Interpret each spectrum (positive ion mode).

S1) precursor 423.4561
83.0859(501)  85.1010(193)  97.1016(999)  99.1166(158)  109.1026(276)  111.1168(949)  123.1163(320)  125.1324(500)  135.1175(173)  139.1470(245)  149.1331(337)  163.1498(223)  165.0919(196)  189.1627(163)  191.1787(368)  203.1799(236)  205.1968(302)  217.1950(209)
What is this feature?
Likely formula C29H58O ([M+H]+, ion C29H59O+). tR 17.3 min.
Assigned peaks: 83.0859 = C6H11+; 85.1010 = C6H13+; 97.1016 = C7H13+; 99.1166 = C7H15+; 111.1168 = C8H15+; 125.1324 = C9H17+; 139.1470 = C10H19+

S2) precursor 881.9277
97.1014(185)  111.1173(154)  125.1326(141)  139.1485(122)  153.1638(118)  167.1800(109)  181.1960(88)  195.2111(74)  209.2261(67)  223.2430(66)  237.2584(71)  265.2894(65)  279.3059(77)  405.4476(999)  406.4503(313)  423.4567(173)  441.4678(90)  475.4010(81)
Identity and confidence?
Low-mass fragments fit 167.1800 C12H23+, 153.1638 C11H21+, 139.1485 C10H19+, 125.1326 C9H17+, 111.1173 C8H15+, 97.1014 C7H13+. No confident formula. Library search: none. tR 17.3 min.

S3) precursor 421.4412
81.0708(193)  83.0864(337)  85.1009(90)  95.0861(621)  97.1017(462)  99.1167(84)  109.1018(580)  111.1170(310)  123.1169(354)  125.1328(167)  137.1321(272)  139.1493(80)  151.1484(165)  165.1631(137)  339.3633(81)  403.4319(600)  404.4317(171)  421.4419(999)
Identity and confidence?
Likely formula C29H56O ([M+H]+, ion C29H57O+). tR 17.4 min.
Possible structures for C29H56O [M+H]+ (probability): 0.18 nonacos-10-en-2-one, CCCCCCCCCCCCCCCCCCC=CCCCCCCCC(C)=O; 0.82 not listed
Assigned peaks: 83.0864 = C6H11+; 85.1009 = C6H13+; 95.0861 = C7H11+; 97.1017 = C7H13+; 99.1167 = C7H15+; 109.1018 = C8H13+; 111.1170 = C8H15+; 125.1328 = C9H17+; 151.1484 = C11H19+; 165.1631 = C12H21+; 339.3633 = C23H47O+ (loss of C6H10); 421.4419 = C29H57O+ precursor

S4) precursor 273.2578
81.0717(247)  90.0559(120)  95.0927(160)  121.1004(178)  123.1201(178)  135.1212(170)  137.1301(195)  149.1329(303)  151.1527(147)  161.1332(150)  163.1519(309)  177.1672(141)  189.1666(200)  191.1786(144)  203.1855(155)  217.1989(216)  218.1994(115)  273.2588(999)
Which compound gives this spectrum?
Composition C20H33+; not identified further. Some main peaks are unassigned, so the spectrum may be mixed. tR 17.6 min.

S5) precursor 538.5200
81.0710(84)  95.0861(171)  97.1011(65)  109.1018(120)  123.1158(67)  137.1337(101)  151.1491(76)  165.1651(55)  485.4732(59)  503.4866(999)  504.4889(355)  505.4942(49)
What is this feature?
Likely formula C34H64O3 ([M+NH4]+, ion C34H68NO3+). tR 17.7 min.

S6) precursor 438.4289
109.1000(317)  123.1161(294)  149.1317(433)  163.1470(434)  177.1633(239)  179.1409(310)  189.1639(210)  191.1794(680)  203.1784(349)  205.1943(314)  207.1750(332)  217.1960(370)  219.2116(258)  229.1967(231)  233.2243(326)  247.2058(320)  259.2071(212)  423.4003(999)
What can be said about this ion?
No confident formula. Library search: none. tR 17.7 min.

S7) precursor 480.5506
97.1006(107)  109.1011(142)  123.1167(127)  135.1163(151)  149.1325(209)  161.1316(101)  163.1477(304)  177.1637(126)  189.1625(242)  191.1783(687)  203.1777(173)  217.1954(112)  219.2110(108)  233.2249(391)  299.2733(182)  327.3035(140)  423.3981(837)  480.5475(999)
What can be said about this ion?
Low-mass fragments fit 161.1316 C12H17+, 109.1011 C8H13+, 97.1006 C7H13+. No confident formula. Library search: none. tR 17.8 min.

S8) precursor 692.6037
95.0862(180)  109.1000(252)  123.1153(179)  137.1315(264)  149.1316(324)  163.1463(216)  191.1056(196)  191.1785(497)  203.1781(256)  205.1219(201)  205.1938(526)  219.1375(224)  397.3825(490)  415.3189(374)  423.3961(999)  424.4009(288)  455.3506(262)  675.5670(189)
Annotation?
Likely formula C46H74O3 ([M+NH4]+, ion C46H78NO3+). tR 17.8 min.
Possible structures for C46H74O3 [M+NH4]+ (probability): 0.17 CCCCCCCCC=CCCCCCCCC(=O)Oc1cc2c(c(C)c1C)OC(C)(CCC=C(C)CCC=C(C)CCC=C(C)C)CC2 (in silico); 0.04 CCCCCCCCC=CCCCCCCCC(=O)Oc1cc(C)c2c(c1C)CCC(C)(CCC=C(C)CCC=C(C)CCC=C(C)C)O2 (in silico); 0.79 not listed
Assigned peaks: 95.0862 = C7H11+; 109.1000 = C8H13+; 191.1056 = C12H15O2+; 203.1781 = C15H23+; 205.1219 = C13H17O2+; 205.1938 = C15H25+; 219.1375 = C14H19O2+; 397.3825 = C29H49+; 415.3189 = C27H43O3+; 423.3961 = C31H51+; 455.3506 = C30H47O3+; 675.5670 = C46H75O3+ (loss of NH3)

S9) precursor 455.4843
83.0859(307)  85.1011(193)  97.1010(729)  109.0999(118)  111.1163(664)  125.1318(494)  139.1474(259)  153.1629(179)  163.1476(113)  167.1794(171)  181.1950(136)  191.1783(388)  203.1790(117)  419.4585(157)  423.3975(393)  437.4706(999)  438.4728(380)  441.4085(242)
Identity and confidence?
Tentative formulas, best first: C30H63O2+ (score 0.86, explains 80%). Top candidate: [M+H]+ of C30H62O2. If C30H63O2+: main product ions: 437.4706 C30H61O+, 419.4585 C30H59+, 181.1950 C13H25+, 167.1794 C12H23+, 153.1629 C11H21+, 139.1474 C10H19+, 125.1318 C9H17+, 111.1163 C8H15+, 97.1010 C7H13+, 85.1011 C6H13+, 83.0859 C6H11+. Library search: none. tR 18.0 min.

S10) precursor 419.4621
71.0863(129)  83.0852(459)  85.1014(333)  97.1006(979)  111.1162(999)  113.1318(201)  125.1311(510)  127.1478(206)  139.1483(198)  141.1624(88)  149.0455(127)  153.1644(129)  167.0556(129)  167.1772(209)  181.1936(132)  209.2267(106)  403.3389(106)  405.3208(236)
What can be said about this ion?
Low-mass fragments fit 153.1644 C11H21+, 139.1483 C10H19+, 127.1478 C9H19+, 113.1318 C8H17+, 111.1162 C8H15+, 97.1006 C7H13+, 85.1014 C6H13+, 83.0852 C6H11+, 71.0863 C5H11+. No confident formula. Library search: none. tR 18.0 min.

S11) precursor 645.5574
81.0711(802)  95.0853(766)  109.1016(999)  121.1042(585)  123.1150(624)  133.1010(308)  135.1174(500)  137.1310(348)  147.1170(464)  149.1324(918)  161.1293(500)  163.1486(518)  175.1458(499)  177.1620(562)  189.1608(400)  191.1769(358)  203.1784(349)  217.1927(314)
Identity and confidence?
Low-mass fragments fit 147.1170 C11H15+, 133.1010 C10H13+, 109.1016 C8H13+, 95.0853 C7H11+. No confident formula. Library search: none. tR 18.4 min.

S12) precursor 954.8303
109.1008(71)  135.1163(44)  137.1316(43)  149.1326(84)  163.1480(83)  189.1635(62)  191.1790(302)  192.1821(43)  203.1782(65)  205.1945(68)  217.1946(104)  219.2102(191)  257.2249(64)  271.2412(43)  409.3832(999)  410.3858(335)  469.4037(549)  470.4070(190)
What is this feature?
Low-mass fragments fit 109.1008 C8H13+. No confident formula. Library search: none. tR 18.5 min.

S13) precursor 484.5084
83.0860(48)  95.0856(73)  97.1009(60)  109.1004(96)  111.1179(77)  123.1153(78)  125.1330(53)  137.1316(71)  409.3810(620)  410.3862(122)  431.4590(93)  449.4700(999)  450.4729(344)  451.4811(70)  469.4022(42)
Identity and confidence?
Likely formula C31H62O2 ([M+NH4]+, ion C31H66NO2+). Some main peaks are unassigned, so the spectrum may be mixed. tR 18.6 min.

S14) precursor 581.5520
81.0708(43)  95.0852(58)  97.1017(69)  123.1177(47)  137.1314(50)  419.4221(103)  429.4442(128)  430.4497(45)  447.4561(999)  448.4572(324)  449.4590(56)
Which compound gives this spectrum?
Tentative composition C37H73O4+. tR 18.6 min.
Assigned peaks: 95.0852 = C7H11+; 97.1017 = C7H13+; 419.4221 = C29H55O+ (loss of C8H18O3); 447.4561 = C31H59O+ (loss of C6H14O3)

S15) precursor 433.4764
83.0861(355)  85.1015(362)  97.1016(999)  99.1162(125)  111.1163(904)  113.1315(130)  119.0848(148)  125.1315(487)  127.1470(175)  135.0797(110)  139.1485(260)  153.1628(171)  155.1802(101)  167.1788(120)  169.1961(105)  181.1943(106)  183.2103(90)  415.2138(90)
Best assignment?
Tentative composition C31H61+. Another ion of the same compound would help confirm this. tR 18.6 min.
Assigned peaks: 83.0861 = C6H11+; 85.1015 = C6H13+; 97.1016 = C7H13+; 99.1162 = C7H15+; 111.1163 = C8H15+; 113.1315 = C8H17+; 125.1315 = C9H17+; 127.1470 = C9H19+; 139.1485 = C10H19+; 153.1628 = C11H21+; 155.1802 = C11H23+; 167.1788 = C12H23+; 181.1943 = C13H25+; 183.2103 = C13H27+

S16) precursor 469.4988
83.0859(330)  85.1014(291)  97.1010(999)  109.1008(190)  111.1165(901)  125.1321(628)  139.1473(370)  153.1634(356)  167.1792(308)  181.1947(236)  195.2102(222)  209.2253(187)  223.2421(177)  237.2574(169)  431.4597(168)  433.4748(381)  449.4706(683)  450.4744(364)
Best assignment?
Likely formula C31H64O2 ([M+H]+, ion C31H65O2+). tR 18.7 min.
Assigned peaks: 83.0859 = C6H11+; 85.1014 = C6H13+; 97.1010 = C7H13+; 109.1008 = C8H13+; 111.1165 = C8H15+; 125.1321 = C9H17+; 139.1473 = C10H19+; 153.1634 = C11H21+; 167.1792 = C12H23+; 181.1947 = C13H25+; 195.2102 = C14H27+; 209.2253 = C15H29+; 223.2421 = C16H31+; 237.2574 = C17H33+; 433.4748 = C31H61+ (loss of 2 H2O)

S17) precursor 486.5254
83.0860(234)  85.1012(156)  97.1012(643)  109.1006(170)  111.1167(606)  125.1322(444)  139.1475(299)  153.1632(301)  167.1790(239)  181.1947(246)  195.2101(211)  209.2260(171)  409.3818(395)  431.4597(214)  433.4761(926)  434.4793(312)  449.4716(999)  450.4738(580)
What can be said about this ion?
Likely formula C31H64O2 ([M+NH4]+, ion C31H68NO2+). tR 18.7 min.
Assigned peaks: 83.0860 = C6H11+; 85.1012 = C6H13+; 97.1012 = C7H13+; 109.1006 = C8H13+; 111.1167 = C8H15+; 125.1322 = C9H17+; 139.1475 = C10H19+; 153.1632 = C11H21+; 167.1790 = C12H23+; 181.1947 = C13H25+; 195.2101 = C14H27+; 209.2260 = C15H29+; 433.4761 = C31H61+ (loss of 2 H2O + NH3)

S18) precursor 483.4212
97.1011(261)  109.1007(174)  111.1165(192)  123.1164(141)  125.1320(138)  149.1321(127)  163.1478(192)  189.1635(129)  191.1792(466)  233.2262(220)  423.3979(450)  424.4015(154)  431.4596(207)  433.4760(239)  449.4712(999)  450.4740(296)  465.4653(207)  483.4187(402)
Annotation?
Likely formula C33H54O2 ([M+H]+, ion C33H55O2+). Class: Prenol lipids. tR 18.7 min.
Assigned peaks: 97.1011 = C7H13+; 109.1007 = C8H13+; 111.1165 = C8H15+; 125.1320 = C9H17+; 189.1635 = C14H21+; 233.2262 = C17H29+; 423.3979 = C31H51+ (loss of C2H4O2); 483.4187 = C33H55O2+ precursor

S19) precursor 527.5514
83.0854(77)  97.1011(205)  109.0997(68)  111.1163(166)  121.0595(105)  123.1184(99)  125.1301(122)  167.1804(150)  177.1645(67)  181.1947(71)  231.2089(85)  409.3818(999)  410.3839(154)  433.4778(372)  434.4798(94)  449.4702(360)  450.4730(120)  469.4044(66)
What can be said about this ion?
Tentative composition C33H71N2O2+. Another ion of the same compound would help confirm this. Some main peaks are unassigned, so the spectrum may be mixed. tR 18.7 min.

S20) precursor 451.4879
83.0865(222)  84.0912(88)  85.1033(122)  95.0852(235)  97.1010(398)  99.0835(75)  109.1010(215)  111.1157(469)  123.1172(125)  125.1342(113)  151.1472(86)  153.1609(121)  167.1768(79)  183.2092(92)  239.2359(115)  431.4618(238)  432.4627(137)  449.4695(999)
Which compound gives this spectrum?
Likely formula C31H62O ([M+H]+, ion C31H63O+). tR 18.7 min.

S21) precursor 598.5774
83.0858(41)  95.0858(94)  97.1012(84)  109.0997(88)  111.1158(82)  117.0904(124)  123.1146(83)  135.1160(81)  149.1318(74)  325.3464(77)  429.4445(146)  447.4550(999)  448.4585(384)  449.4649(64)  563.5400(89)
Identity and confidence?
Tentative composition C37H76NO4+. Some main peaks are unassigned, so the spectrum may be mixed. tR 18.8 min.

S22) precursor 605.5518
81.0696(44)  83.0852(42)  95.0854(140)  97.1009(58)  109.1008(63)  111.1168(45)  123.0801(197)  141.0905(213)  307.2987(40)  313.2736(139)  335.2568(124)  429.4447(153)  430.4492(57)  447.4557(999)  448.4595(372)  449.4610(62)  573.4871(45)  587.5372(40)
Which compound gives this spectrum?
Tentative composition C39H73O4+. tR 18.8 min.
Assigned peaks: 81.0696 = C6H9+; 83.0852 = C6H11+; 95.0854 = C7H11+; 97.1009 = C7H13+; 109.1008 = C8H13+; 111.1168 = C8H15+; 123.0801 = C8H11O+; 141.0905 = C8H13O2+; 307.2987 = C21H39O+; 313.2736 = C19H37O3+; 335.2568 = C21H35O3+; 429.4447 = C31H57+ (loss of C8H16O4); 447.4557 = C31H59O+ (loss of C8H14O3); 587.5372 = C39H71O3+ (loss of H2O)

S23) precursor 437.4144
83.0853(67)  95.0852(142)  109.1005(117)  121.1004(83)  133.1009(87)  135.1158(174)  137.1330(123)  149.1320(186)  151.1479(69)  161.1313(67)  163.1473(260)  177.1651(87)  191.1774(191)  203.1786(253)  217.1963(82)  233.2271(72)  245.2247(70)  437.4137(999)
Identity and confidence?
Tentative composition C32H53+. Another ion of the same compound would help confirm this. tR 18.8 min.
Assigned peaks: 83.0853 = C6H11+; 95.0852 = C7H11+; 109.1005 = C8H13+; 133.1009 = C10H13+; 151.1479 = C11H19+; 161.1313 = C12H17+; 203.1786 = C15H23+; 233.2271 = C17H29+; 245.2247 = C18H29+ (loss of C14H24); 437.4137 = C32H53+ precursor

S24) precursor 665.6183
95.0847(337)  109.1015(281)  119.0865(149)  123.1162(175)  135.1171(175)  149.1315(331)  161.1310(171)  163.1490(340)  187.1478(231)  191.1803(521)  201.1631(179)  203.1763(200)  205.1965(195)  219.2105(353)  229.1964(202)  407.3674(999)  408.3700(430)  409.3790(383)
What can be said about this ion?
Low-mass fragments fit 109.1015 C8H13+, 95.0847 C7H11+. No confident formula. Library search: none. tR 19.1 min.

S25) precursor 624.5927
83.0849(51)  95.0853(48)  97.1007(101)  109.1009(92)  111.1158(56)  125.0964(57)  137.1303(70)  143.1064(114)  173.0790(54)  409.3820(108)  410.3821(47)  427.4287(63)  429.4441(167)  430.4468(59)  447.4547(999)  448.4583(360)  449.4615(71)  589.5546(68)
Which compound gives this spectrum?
[M+NH4]+ of C39H74O4; a weak lead is 7-[(Z)-hexacos-15-enoyl]oxytridecanoic acid, CCCCCCCCCCC=CCCCCCCCCCCCCCC(=O)OC(CCCCCC)CCCCCC(=O)O or something close to it. tR 19.1 min.
Assigned peaks: 83.0849 = C6H11+; 95.0853 = C7H11+; 97.1007 = C7H13+; 109.1009 = C8H13+; 111.1158 = C8H15+; 125.0964 = C8H13O+; 143.1064 = C8H15O2+; 447.4547 = C31H59O+ (loss of C8H19NO3); 589.5546 = C39H73O3+ (loss of H2O + NH3)

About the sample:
Source given for the study: eudicotyledons
Mass spectrometer: Maxis II q-TOF
Preparation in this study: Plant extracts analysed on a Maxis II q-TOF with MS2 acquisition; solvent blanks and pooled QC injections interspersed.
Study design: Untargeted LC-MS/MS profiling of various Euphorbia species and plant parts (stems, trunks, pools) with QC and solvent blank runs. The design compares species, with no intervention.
Project: Various plant parts
